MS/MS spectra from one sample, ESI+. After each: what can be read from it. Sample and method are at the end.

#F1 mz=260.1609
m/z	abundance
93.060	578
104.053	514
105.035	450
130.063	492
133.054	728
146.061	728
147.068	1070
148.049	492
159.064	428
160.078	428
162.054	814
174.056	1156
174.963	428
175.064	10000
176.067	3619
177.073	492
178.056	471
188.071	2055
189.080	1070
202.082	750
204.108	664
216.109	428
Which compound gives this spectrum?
Likely calcium adduct ion: CaC14H24N2+. (p = 0.55). It comes off at 39.9 min.

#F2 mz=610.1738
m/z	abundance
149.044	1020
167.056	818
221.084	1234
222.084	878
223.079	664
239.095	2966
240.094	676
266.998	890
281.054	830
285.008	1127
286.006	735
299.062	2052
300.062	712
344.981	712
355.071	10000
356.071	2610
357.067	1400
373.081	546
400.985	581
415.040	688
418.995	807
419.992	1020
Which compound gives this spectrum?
Reads as siloxane background ion. (p = 0.95). It comes off at 39.5 min.

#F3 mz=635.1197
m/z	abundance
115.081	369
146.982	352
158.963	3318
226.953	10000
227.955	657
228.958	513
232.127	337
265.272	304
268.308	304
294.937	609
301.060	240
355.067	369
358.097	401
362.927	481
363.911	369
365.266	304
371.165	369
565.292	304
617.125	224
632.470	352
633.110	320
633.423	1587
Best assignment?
Reads as inorganic or metal-containing ion. (p = 0.80). It comes off at 40.6 min.

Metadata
Organism or sample type: Pseudomonas aeruginosa
Instrument: maXis
Preparation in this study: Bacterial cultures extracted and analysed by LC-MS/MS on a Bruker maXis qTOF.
This injection: genotype: wild type; strain: PAO1; treatment: phenazine-1-carboxamide
Dataset: Paeruginosa PAO1 - PhzF2 metabolomics
Accession: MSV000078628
